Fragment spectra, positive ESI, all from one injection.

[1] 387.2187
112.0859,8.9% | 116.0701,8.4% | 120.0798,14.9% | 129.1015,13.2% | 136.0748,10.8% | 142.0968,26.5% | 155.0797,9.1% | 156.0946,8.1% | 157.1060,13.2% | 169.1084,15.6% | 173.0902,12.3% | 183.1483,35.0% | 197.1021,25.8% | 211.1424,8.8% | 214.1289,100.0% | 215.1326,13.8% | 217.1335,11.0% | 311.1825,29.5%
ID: By mass alone: 120.0798 C8H10N+, 116.0701 C5H10NO2+, 112.0859 C5H10N3+. Retention time: 4.3 min.

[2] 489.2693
110.0713,6.8% (C5H8N3+) | 116.0701,11.0% (C5H10NO2+) | 129.1024,12.2% (C6H13N2O+) | 136.0748,32.8% (C8H10NO+) | 166.0864,8.3% (C9H12NO2+) | 181.0973,7.3% (C9H13N2O2+) | 183.1483,28.2% (C10H19N2O+) | 201.1228,23.1% (C9H17N2O3+) | 211.1427,27.0% (C11H19N2O2+) | 217.1323,9.9% (C13H17N2O+) | 229.1185,10.9% (C10H17N2O4+) | 229.1532,10.0% (C11H21N2O3+) | 233.1273,42.3% (C13H17N2O2+) | 244.1282,12.3% (C10H18N3O4+) | 261.1220,48.9% (C14H17N2O3+) | 263.1383,100.0% (C14H19N2O3+) | 264.1412,13.5% | 279.1327,15.1% (C14H19N2O4+)
ID: [M+H]+ of C25H36N4O6; a weak lead is CC(C)CC(N)C(=O)N1CCCC1C(=O)NC(Cc1ccc(O)cc1)C(=O)N1CCCC1C(=O)O or something close to it. Retention time: 4.4 min.
Possible structures for C25H36N4O6 [M+H]+ (probability): CC(C)CC(N)C(=O)N1CCCC1C(=O)NC(Cc1ccc(O)cc1)C(=O)N1CCCC1C(=O)O (0.20) | CCC(C)C(N)C(=O)N1CCCC1C(=O)NC(Cc1ccc(O)cc1)C(=O)N1CCCC1C(=O)O (in silico) (0.04) | something else (0.76)

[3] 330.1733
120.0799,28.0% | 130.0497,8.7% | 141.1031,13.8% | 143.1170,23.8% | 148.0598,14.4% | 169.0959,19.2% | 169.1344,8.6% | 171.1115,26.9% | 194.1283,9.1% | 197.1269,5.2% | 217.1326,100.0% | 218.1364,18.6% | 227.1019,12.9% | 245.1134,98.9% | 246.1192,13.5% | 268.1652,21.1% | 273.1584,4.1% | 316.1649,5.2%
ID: By mass alone: 130.0497 C5H8NO3+, 120.0799 C8H10N+. Possible markers: 120.0799 (phenylalanine immonium). Retention time: 4.4 min.

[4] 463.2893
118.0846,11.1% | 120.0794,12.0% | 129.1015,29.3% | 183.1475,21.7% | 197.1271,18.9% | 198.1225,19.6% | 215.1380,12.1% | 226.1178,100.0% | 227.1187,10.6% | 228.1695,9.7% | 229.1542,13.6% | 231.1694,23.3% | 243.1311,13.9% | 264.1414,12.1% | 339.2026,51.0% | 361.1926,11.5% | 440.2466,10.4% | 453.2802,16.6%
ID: By mass alone: 120.0794 C8H10N+. Retention time: 4.5 min.

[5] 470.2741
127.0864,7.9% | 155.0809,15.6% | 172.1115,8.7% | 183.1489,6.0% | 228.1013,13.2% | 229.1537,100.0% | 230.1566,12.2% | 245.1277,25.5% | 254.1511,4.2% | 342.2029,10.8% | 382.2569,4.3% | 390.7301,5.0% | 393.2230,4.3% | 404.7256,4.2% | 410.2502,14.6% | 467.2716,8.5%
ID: Losses from the precursor: C2H4O2 to 410.2502. By mass alone: 172.1115 C12H14N+, 127.0864 C6H11N2O+. Retention time: 4.6 min.

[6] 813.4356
183.1484,18.8% (C10H19N2O+) | 211.1432,28.0% (C11H19N2O2+) | 217.1172,41.3% | 286.1383,9.5% | 294.1800,18.2% (C15H24N3O3+) | 312.1906,82.4% | 313.1937,14.2% | 318.1646,40.9% | 383.1912,11.6% | 496.2756,12.1% | 498.2544,10.7% | 510.2900,7.9% | 528.3013,100.0% | 529.3043,25.4% | 579.3133,8.7% | 597.3233,60.4% | 598.3263,18.3% | 813.4355,25.0% (C36H61N8O13+ (precursor))
ID: C36H61N8O13+; most likely C36H60N8O13 as [M+H]+. No structure assigned. Retention time: 4.6 min.

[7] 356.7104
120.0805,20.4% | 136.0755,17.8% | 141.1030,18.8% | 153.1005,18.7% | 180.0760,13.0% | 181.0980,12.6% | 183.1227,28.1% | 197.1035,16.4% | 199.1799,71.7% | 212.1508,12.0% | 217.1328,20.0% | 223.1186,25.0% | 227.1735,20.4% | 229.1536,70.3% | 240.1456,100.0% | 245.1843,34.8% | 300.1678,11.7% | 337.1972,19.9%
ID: By mass alone: 136.0755 C8H10NO+, 120.0805 C8H10N+. Possible markers: 136.0755 (tyrosine immonium), 120.0805 (phenylalanine immonium). Retention time: 4.7 min.

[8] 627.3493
127.0858,4.6% (C6H11N2O+) | 155.0807,21.1% (C7H11N2O2+) | 183.1476,5.7% (C10H19N2O+) | 217.1328,28.0% (C13H17N2O+) | 229.1537,100.0% (C11H21N2O3+) | 230.1572,13.2% | 245.1273,20.9% (C14H17N2O2+) | 252.1335,6.7% (C12H18N3O3+) | 270.1441,4.6% (C12H20N3O4+) | 286.1748,39.3% (C13H24N3O4+) | 287.1776,6.3% | 337.2226,8.3% | 365.2191,4.7% | 383.2276,98.1% (C18H31N4O5+) | 384.2301,20.3% | 399.2023,4.9% | 530.2965,10.5% (C27H40N5O6+ (loss of C5H7NO)) | 627.3486,13.4% (C32H47N6O7+ (precursor))
ID: Likely Isoleucine, L-prolyl-phenylalanyl-prolylglycyl-prolyl-, CCC(C)C(NC(=O)C1CCCN1C(=O)CNC(=O)C1CCCN1C(=O)C(Cc1ccccc1)NC(=O)C1CCCN1)C(=O)O or a close isomer (C32H46N6O7, [M+H]+). Retention time: 4.8 min.
Possible structures for C32H46N6O7 [M+H]+ (probability): Isoleucine, L-prolyl-phenylalanyl-prolylglycyl-prolyl-, CCC(C)C(NC(=O)C1CCCN1C(=O)CNC(=O)C1CCCN1C(=O)C(Cc1ccccc1)NC(=O)C1CCCN1)C(=O)O (0.71) | CC(C)CC(NC(=O)C1CCCN1C(=O)CNC(=O)C1CCCN1C(=O)C(Cc1ccccc1)NC(=O)C1CCCN1)C(=O)O (in silico) (0.03) | something else (0.26)

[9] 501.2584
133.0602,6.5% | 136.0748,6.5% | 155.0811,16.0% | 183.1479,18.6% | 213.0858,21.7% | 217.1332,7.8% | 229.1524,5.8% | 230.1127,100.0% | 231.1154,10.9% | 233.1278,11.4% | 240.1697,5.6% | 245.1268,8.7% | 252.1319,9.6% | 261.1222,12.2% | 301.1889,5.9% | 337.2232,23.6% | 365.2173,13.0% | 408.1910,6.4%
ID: Tentative formulas, best first: C27H37N2O7+ (score 0.17, explains 100%). Retention time: 4.8 min.

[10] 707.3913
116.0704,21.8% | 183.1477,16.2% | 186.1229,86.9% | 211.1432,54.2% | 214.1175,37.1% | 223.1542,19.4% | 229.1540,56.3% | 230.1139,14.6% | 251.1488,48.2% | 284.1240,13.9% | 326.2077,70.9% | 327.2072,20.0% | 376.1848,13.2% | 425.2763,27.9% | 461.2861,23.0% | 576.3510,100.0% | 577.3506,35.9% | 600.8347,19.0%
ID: By mass alone: 116.0704 C5H10NO2+. Retention time: 4.9 min.

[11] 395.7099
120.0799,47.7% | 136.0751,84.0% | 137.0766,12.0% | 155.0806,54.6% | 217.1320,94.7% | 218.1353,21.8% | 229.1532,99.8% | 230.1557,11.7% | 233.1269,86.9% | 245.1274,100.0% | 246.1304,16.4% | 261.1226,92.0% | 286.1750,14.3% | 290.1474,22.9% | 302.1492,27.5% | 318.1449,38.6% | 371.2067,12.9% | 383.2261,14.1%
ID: By mass alone: 120.0799 C8H10N+. Possible markers: 120.0799 (phenylalanine immonium). Retention time: 5.0 min.

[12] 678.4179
112.1119,4.2% (C7H14N+) | 147.0758,8.2% (C5H11N2O3+) | 169.1326,11.3% (C9H17N2O+) | 197.1271,6.9% (C10H17N2O2+) | 211.1794,28.8% (C12H23N2O+) | 239.1746,51.2% (C13H23N2O2+) | 240.1774,7.3% | 244.1282,100.0% | 245.1308,13.4% | 336.2268,21.6% (C18H30N3O3+) | 337.2285,4.7% | 435.2962,8.6% | 440.2487,12.7% (C20H34N5O6+)
ID: Ion formula probably C33H56N7O8+. Retention time: 5.0 min.

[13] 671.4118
217.1331,8.6% (C13H17N2O+) | 245.1271,10.8% (C14H17N2O2+) | 279.1696,8.0% (C15H23N2O3+) | 342.1809,4.9% | 360.1910,6.8% (C19H26N3O4+) | 376.2224,20.6% (C20H30N3O4+) | 377.2255,4.5% | 473.2758,100.0% (C25H37N4O5+) | 474.2790,26.9% | 475.2827,4.5%
ID: [M+H]+ of C35H54N6O7; a weak lead is CC(C)CC(NC(=O)C(Cc1ccccc1)NC(=O)C1CCCN1C(=O)C1CCCN1C(=O)C(NC(=O)C(N)C(C)C)C(C)C)C(=O)O or something close to it. Retention time: 5.1 min.
Possible structures for C35H54N6O7 [M+H]+ (probability): CC(C)CC(NC(=O)C(Cc1ccccc1)NC(=O)C1CCCN1C(=O)C1CCCN1C(=O)C(NC(=O)C(N)C(C)C)C(C)C)C(=O)O (0.58) | CCC(C)C(NC(=O)C(Cc1ccccc1)NC(=O)C1CCCN1C(=O)C1CCCN1C(=O)C(NC(=O)C(N)C(C)C)C(C)C)C(=O)O (in silico) (0.05) | something else (0.37)

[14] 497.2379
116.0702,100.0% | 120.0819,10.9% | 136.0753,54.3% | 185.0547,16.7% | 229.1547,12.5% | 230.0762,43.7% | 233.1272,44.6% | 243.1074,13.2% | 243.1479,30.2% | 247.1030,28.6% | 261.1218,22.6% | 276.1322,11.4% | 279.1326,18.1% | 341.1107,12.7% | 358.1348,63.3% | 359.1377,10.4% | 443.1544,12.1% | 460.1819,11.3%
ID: By mass alone: 136.0753 C8H10NO+, 116.0702 C5H10NO2+. Possible markers: 136.0753 (tyrosine immonium). Retention time: 5.2 min.

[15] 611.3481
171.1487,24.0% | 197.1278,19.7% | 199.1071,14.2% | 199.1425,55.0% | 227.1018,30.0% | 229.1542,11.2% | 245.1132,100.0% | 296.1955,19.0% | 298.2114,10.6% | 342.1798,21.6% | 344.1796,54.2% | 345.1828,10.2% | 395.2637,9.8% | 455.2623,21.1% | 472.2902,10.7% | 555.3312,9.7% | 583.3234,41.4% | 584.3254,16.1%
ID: By mass alone: 171.1487 C9H19N2O+. Retention time: 5.2 min.

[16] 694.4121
147.0754,6.9% (C5H11N2O3+) | 169.1320,11.1% (C9H17N2O+) | 183.1480,4.0% (C10H19N2O+) | 197.1268,7.6% (C10H17N2O2+) | 211.1441,4.6% (C11H19N2O2+) | 215.1371,11.0% (C10H19N2O3+) | 226.1187,7.8% | 227.1009,11.0% (C10H15N2O4+) | 227.1740,12.6% (C12H23N2O2+) | 229.1530,5.5% (C11H21N2O3+) | 244.1283,100.0% | 245.1297,14.8% | 255.1699,22.9% (C13H23N2O3+) | 325.1855,4.2% | 344.1810,10.0% | 352.2227,9.7% | 396.2225,4.1% | 440.2498,10.3%
ID: C33H56N7O9+; most likely C33H55N7O9 as [M+H]+. No structure assigned. Retention time: 5.2 min.

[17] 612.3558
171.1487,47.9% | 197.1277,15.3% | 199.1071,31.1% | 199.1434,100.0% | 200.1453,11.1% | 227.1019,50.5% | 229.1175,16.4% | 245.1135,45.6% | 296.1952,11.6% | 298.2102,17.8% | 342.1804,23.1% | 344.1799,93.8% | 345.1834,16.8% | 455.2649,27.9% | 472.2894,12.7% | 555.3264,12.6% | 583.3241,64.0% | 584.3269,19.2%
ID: By mass alone: 171.1487 C9H19N2O+. Retention time: 5.2 min.

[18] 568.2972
169.1328,100.0% (C9H17N2O+) | 170.1363,14.9% | 183.1487,25.5% (C10H19N2O+) | 197.1277,54.9% (C10H17N2O2+) | 211.1426,22.1% (C11H19N2O2+) | 212.1018,7.8% (C9H14N3O3+) | 213.0852,8.0% (C9H13N2O4+) | 215.1360,6.5% | 229.1540,29.4% (C11H21N2O3+) | 230.1131,19.2% (C9H16N3O4+) | 231.1677,11.0% | 241.0805,15.4% (C10H13N2O5+) | 255.0954,8.5% (C11H15N2O5+) | 326.2086,7.3% | 328.2203,34.3% (C16H30N3O4+) | 338.1333,38.9% (C15H20N3O6+) | 339.1351,8.6% | 409.2040,7.1%
ID: C26H42N5O9+; most likely C26H41N5O9 as [M+H]+. No structure assigned. Retention time: 5.3 min.

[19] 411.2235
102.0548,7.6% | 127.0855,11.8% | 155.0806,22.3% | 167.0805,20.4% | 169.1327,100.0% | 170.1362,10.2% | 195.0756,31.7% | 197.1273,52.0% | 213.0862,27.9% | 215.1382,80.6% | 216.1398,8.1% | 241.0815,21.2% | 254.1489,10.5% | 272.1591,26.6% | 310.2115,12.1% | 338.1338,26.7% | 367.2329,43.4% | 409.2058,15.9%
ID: Losses from the precursor: CO2 to 367.2329. By mass alone: 102.0548 C4H8NO2+. Retention time: 5.5 min.

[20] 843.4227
169.1320,1.0% (C9H17N2O+) | 215.1379,2.2% (C10H19N2O3+) | 216.1414,0.8% | 229.1544,0.9% | 245.1129,1.0% | 272.1600,0.8% | 338.1343,0.8% | 386.2446,0.8% | 409.2064,1.0% | 437.2029,1.8% | 438.2054,1.3% | 504.2792,1.0% | 551.2888,0.7% | 603.3461,5.6% | 604.3516,1.8% | 744.3550,6.0% (C35H50N7O11+ (loss of C3H10NNaO)) | 745.3583,2.3% | 843.4225,100.0% (C38H60N8NaO12+ (precursor))
ID: C38H60N8NaO12+; most likely C38H60N8O12 as [M+Na]+. No structure assigned. Another ion of the same compound would help confirm this. Retention time: 5.5 min.

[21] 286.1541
120.0782,4.9% | 128.1053,38.5% (C7H14NO+) | 130.0647,100.0% (C9H8N+) | 131.0707,4.9% | 170.0653,4.0% | 174.1119,10.7% | 247.1451,6.4%
ID: Ion formula probably C16H20N3O2+. Retention time: 5.5 min.

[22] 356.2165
129.0658,22.7% (C5H9N2O2+) | 132.1012,14.1% (C6H14NO2+) | 154.1579,33.7% (C10H20N+) | 169.1312,4.8% | 197.1273,100.0% (C10H17N2O2+) | 197.1650,14.8% (C11H21N2O+) | 198.1304,10.6% | 211.1805,6.6% (C12H23N2O+) | 239.1757,4.5% (C13H23N2O2+) | 243.1700,38.2% (C12H23N2O3+) | 244.1705,6.0%
ID: Ion formula probably C17H30N3O5+. Retention time: 5.6 min.

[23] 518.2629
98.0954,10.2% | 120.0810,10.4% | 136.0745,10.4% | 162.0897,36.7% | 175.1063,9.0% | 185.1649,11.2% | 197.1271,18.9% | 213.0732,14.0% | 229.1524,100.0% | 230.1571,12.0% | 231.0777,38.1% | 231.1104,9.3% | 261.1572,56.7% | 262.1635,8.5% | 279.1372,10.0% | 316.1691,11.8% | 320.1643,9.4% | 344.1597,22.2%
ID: By mass alone: 120.0810 C8H10N+, 98.0954 C6H12N+. Retention time: 5.6 min.

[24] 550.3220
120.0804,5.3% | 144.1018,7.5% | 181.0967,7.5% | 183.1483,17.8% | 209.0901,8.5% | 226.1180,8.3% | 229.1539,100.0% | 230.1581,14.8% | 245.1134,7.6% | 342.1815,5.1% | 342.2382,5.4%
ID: By mass alone: 144.1018 C7H14NO2+, 120.0804 C8H10N+. Retention time: 5.7 min.

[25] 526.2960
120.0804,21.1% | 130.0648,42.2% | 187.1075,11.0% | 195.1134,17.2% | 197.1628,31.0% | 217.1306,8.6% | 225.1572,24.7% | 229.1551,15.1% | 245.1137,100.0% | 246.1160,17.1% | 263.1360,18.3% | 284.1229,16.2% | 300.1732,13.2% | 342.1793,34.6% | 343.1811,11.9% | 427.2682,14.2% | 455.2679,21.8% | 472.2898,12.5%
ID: By mass alone: 130.0648 C9H8N+, 120.0804 C8H10N+. Possible markers: 130.0648 (indole methylene), 120.0804 (phenylalanine immonium). Retention time: 5.7 min.

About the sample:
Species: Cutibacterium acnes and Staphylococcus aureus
Acquired on: maXis
Study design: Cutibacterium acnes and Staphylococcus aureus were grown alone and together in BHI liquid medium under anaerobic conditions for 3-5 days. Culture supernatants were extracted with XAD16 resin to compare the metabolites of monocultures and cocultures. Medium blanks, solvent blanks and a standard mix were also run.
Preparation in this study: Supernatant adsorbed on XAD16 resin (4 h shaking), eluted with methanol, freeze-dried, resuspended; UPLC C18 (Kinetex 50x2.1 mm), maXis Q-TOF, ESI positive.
Run details: medium: BHI liquid medium; treatment: coculture; strain: KPA171202 and JE2; setting: anaerobic culture; material: culture supernatant XAD16 extract; method: C18 reversed phase, ESI positive, maXis Q-TOF
Data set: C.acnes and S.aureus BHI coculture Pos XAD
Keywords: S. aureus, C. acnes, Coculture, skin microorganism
